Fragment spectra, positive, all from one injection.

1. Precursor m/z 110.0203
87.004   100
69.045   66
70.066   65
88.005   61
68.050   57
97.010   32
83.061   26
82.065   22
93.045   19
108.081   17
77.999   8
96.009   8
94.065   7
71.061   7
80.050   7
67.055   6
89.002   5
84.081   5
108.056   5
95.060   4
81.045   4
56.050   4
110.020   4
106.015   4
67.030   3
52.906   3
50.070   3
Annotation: Unknown. RT 4.6 min.

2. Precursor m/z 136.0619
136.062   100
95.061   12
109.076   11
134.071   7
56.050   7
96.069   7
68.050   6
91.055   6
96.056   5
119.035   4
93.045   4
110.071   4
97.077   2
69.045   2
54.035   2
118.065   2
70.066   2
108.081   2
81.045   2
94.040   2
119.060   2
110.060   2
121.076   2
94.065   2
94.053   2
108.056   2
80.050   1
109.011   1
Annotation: Composition C5H6N5+; not identified further. RT 4.6 min.

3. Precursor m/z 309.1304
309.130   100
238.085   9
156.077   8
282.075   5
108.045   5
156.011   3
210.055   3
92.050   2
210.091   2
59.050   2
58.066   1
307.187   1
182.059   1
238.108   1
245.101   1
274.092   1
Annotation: Composition C14H22NaO6+; not identified further. Another ion of the same compound would help confirm this. RT 4.5 min.

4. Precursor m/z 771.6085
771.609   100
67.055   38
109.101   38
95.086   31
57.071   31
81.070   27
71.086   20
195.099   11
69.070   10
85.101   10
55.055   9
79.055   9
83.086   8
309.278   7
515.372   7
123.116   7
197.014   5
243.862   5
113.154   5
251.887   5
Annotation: Tentative composition C46H84NaO7+. RT 4.5 min.
Annotated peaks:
  55.055 = C4H7+
  57.071 = C4H9+
  67.055 = C5H7+
  69.070 = C5H9+
  71.086 = C5H11+
  79.055 = C6H7+
  81.070 = C6H9+
  83.086 = C6H11+
  85.101 = C6H13+
  95.086 = C7H11+
  109.101 = C8H13+
  123.116 = C9H15+
  195.099 = C9H16NaO3+
  515.372 = C30H52NaO5+
  771.609 = C46H84NaO7+ precursor

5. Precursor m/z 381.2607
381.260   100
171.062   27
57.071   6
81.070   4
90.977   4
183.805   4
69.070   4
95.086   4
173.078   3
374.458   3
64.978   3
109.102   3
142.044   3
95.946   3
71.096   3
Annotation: Tentative composition C20H38NaO5+. Another ion of the same compound would help confirm this. Confidence 0.51. RT 4.5 min.
Annotated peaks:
  57.071 = C4H9+
  69.070 = C5H9+
  81.070 = C6H9+
  95.086 = C7H11+
  109.102 = C8H13+
  171.062 = C6H12NaO4+
  173.078 = C6H14NaO4+
  381.260 = C20H38NaO5+ precursor

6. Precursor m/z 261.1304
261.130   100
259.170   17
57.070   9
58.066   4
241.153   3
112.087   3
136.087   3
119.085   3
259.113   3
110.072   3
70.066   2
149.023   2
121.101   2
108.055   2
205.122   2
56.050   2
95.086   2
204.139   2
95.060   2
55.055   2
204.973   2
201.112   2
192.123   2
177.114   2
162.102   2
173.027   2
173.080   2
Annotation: By mass alone: 162.102 C9H12N3+, 136.087 C7H10N3+, 121.101 C9H13+, 119.085 C9H11+, 112.087 C5H10N3+, 108.055 C5H6N3+, 95.086 C7H11+, 95.060 C5H7N2+, 58.066 C3H8N+, 57.070 C4H9+, 55.055 C4H7+. RT 4.6 min.

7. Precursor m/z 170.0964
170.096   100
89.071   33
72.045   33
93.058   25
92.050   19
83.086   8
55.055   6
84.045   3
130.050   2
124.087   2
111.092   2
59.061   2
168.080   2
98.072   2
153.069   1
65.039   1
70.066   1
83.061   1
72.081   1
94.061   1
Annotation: Composition C12H12N+; not identified further. RT 4.6 min.

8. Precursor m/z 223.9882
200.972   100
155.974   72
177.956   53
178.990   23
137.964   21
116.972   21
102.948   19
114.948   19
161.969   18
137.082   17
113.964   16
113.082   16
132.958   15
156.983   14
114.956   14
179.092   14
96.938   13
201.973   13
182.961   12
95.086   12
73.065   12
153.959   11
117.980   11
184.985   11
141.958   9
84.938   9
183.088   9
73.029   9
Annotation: Reads as inorganic or metal-containing ion. Confidence 0.65. RT 4.5 min.

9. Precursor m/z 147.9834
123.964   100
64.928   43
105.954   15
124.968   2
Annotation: Reads as inorganic or metal-containing ion. Confidence 0.80. RT 4.6 min.

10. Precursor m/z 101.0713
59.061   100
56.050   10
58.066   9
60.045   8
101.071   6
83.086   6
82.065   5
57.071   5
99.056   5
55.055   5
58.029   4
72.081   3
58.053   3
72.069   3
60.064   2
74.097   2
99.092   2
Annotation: C4H9N2O+; most likely C4H8N2O as [M+H]+. No structure assigned. Confidence 0.81. RT 4.5 min.
Annotated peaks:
  56.050 = C3H6N+ loss of CH3NO
  58.029 = C2H4NO+ loss of C2H5N
  58.066 = C3H8N+ loss of HNCO
  59.061 = C2H7N2+ loss of C2H2O
  60.045 = C2H6NO+ loss of C2H3N
  101.071 = C4H9N2O+ precursor

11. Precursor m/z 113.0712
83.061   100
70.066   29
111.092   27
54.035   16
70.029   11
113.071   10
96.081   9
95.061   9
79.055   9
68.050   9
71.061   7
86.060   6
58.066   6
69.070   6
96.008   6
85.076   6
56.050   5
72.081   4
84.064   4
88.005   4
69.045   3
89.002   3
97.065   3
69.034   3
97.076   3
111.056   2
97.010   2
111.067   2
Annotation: C5H9N2O+; most likely C5H8N2O as [M+H]+. No structure assigned. Confidence 0.73. RT 4.6 min.
Annotated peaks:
  54.035 = C3H4N+ loss of C2H5NO
  56.050 = C3H6N+ loss of C2H3NO
  58.066 = C3H8N+ loss of C2HNO
  68.050 = C4H6N+ loss of CH3NO
  70.029 = C3H4NO+ loss of C2H5N
  70.066 = C4H8N+ loss of HNCO
  71.061 = C3H7N2+ loss of C2H2O
  83.061 = C4H7N2+ loss of CH2O
  85.076 = C4H9N2+ loss of CO
  86.060 = C4H8NO+ loss of HCN
  95.061 = C5H7N2+ loss of H2O
  113.071 = C5H9N2O+ precursor
Structure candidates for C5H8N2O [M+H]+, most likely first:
  2H-pyrimidin-1-ylmethanol, OCN1C=CC=NC1 0.05
  3-(2-oxoethylamino)propanenitrile, N#CCCNCC=O 0.05
  other 0.90

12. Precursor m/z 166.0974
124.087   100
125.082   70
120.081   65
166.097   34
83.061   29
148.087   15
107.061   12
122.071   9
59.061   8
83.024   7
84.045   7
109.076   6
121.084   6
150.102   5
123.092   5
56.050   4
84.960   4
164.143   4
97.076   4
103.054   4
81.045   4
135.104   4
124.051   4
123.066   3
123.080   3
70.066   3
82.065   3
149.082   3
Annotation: C8H12N3O+; most likely C8H11N3O as [M+H]+. No structure assigned. Confidence 0.81. RT 4.6 min.
Annotated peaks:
  56.050 = C3H6N+ loss of C5H6N2O
  59.061 = C2H7N2+ loss of C6H5NO
  83.024 = C3H3N2O+ loss of C5H9N
  83.061 = C4H7N2+ loss of C4H5NO
  84.045 = C4H6NO+ loss of C4H6N2
  97.076 = C5H9N2+ loss of C3H3NO
  107.061 = C6H7N2+ loss of C2H5NO
  109.076 = C6H9N2+ loss of C2H3NO
  122.071 = C6H8N3+ loss of C2H4O
  123.092 = C7H11N2+ loss of HNCO
  124.087 = C6H10N3+ loss of C2H2O
  148.087 = C8H10N3+ loss of H2O
  166.097 = C8H12N3O+ precursor
Structure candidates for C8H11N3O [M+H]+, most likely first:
  N-(4,6-dimethylpyrimidin-2-yl)acetamide, CC(=O)Nc1nc(C)cc(C)n1 0.10
  other 0.90

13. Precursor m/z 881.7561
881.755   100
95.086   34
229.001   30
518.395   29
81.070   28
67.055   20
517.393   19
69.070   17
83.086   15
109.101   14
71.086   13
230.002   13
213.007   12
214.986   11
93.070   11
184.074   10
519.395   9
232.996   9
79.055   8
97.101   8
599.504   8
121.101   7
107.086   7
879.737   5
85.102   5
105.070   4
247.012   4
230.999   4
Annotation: Tentative composition C55H102NaO6+. RT 4.6 min.
Annotated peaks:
  67.055 = C5H7+
  69.070 = C5H9+
  71.086 = C5H11+
  79.055 = C6H7+
  81.070 = C6H9+
  83.086 = C6H11+
  85.102 = C6H13+
  93.070 = C7H9+
  95.086 = C7H11+
  97.101 = C7H13+
  105.070 = C8H9+
  107.086 = C8H11+
  109.101 = C8H13+
  121.101 = C9H13+
  184.074 = C9H12O4+•
  599.504 = C39H67O4+
  881.755 = C55H102NaO6+ precursor

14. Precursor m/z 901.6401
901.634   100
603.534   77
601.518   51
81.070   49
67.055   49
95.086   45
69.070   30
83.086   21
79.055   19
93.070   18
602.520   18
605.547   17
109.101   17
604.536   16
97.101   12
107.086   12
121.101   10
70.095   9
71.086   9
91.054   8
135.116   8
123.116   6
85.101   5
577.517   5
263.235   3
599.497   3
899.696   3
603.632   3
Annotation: By mass alone: 123.116 C9H15+, 121.101 C9H13+, 109.101 C8H13+, 107.086 C8H11+, 97.101 C7H13+, 95.086 C7H11+, 93.070 C7H9+, 91.054 C7H7+, 85.101 C6H13+, 83.086 C6H11+, 81.070 C6H9+, 79.055 C6H7+, 71.086 C5H11+, 69.070 C5H9+, 67.055 C5H7+. RT 4.6 min.

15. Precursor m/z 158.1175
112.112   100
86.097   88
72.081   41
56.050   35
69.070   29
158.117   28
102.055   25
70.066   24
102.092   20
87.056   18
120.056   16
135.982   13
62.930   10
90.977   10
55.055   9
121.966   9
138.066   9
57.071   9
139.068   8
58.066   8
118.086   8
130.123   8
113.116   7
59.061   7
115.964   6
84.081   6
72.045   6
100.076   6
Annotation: C8H16NO2+; most likely C8H15NO2 as [M+H]+. No structure assigned. Confidence 0.84. RT 4.6 min.
Annotated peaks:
  55.055 = C4H7+ loss of C4H9NO2
  56.050 = C3H6N+ loss of C5H10O2
  57.071 = C4H9+ loss of C4H7NO2
  58.066 = C3H8N+ loss of C5H8O2
  69.070 = C5H9+ loss of C3H7NO2
  70.066 = C4H8N+ loss of C4H8O2
  72.045 = C3H6NO+ loss of C5H10O
  72.081 = C4H10N+ loss of C4H6O2
  84.081 = C5H10N+ loss of C3H6O2
  86.097 = C5H12N+ loss of C3H4O2
  100.076 = C5H10NO+ loss of C3H6O
  102.055 = C4H8NO2+ loss of C4H8
  102.092 = C5H12NO+ loss of C3H4O
  112.112 = C7H14N+ loss of CH2O2
  118.086 = C5H12NO2+ loss of C3H4
  130.123 = C7H16NO+ loss of CO
  158.117 = C8H16NO2+ precursor
Structure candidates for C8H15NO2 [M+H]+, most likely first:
  2-(ethenylamino)-4-methylpentanoic acid, C=CNC(CC(C)C)C(=O)O 0.12
  2-methyl-4-(2-methylpropyl)-1,3-oxazolidin-5-one, CC(C)CC1NC(C)OC1=O 0.04
  other 0.84

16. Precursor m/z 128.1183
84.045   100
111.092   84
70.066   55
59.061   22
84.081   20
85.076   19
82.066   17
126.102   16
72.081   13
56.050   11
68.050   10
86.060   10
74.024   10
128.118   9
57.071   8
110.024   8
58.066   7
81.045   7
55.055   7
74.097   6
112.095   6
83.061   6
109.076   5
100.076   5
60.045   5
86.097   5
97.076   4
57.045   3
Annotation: Composition C6H14N3+; not identified further. Confidence 0.99. RT 4.5 min.
Annotated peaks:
  55.055 = C4H7+ loss of C2H7N3
  56.050 = C3H6N+ loss of C3H8N2
  57.071 = C4H9+ loss of C2H5N3
  58.066 = C3H8N+ loss of C3H6N2
  59.061 = C2H7N2+ loss of C4H7N
  68.050 = C4H6N+ loss of C2H8N2
  70.066 = C4H8N+ loss of C2H6N2
  72.081 = C4H10N+ loss of C2H4N2
  74.097 = C4H12N+ loss of C2H2N2
  82.066 = C5H8N+ loss of CH6N2
  83.061 = C4H7N2+ loss of C2H7N
  84.081 = C5H10N+ loss of CH4N2
  85.076 = C4H9N2+ loss of C2H5N
  86.097 = C5H12N+ loss of CH2N2
  97.076 = C5H9N2+ loss of CH5N
  111.092 = C6H11N2+ loss of NH3
  128.118 = C6H14N3+ precursor

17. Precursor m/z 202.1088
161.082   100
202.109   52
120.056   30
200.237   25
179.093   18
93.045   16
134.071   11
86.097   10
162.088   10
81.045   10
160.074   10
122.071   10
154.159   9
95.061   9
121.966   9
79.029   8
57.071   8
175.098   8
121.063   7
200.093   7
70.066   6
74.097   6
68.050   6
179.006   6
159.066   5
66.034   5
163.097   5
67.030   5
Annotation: Tentative composition C10H12N5+. Confidence 0.86. RT 4.6 min.
Annotated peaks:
  57.071 = C4H9+ loss of C6H3N5
  66.034 = C4H4N+ loss of C6H8N4
  67.030 = C3H3N2+ loss of C7H9N3
  68.050 = C4H6N+ loss of C6H6N4
  70.066 = C4H8N+ loss of C6H4N4
  79.029 = C4H3N2+ loss of C6H9N3
  81.045 = C4H5N2+ loss of C6H7N3
  93.045 = C5H5N2+ loss of C5H7N3
  95.061 = C5H7N2+ loss of C5H5N3
  120.056 = C6H6N3+ loss of C4H6N2
  122.071 = C6H8N3+ loss of C4H4N2
  134.071 = C7H8N3+ loss of C3H4N2
  159.066 = C8H7N4+ loss of C2H5N
  160.074 = C8H8N4+•
  161.082 = C8H9N4+ loss of C2H3N
  163.097 = C8H11N4+ loss of C2HN
  175.098 = C9H11N4+ loss of HCN
  202.109 = C10H12N5+ precursor

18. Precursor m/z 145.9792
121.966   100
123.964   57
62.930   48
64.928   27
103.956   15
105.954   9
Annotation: Reads as inorganic or metal-containing ion. Confidence 0.80. RT 4.5 min.

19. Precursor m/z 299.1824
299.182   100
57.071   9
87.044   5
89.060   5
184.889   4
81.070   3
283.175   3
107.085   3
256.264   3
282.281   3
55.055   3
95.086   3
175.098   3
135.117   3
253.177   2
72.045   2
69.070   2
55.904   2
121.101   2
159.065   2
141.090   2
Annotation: Tentative composition C14H28NaO5+. Confidence 0.77. RT 4.6 min.
Annotated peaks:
  55.055 = C4H7+
  57.071 = C4H9+
  69.070 = C5H9+
  81.070 = C6H9+
  87.044 = C4H7O2+
  89.060 = C4H9O2+
  95.086 = C7H11+
  107.085 = C8H11+ loss of C6H17NaO5
  121.101 = C9H13+ loss of C5H15NaO5
  135.117 = C10H15+ loss of C4H13NaO5
  141.090 = C8H13O2+ loss of C6H15NaO3
  159.065 = C7H11O4+ loss of C7H17NaO
  253.177 = C13H26NaO3+ loss of CH2O2
  299.182 = C14H28NaO5+ precursor
Structure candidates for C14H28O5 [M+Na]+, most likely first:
  2,3,14-trihydroxytetradecanoic acid, O=C(O)C(O)C(O)CCCCCCCCCCCO 0.18
  other 0.82

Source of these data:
Instrument: Q Exactive Plus
Run type: pooled QC
Method: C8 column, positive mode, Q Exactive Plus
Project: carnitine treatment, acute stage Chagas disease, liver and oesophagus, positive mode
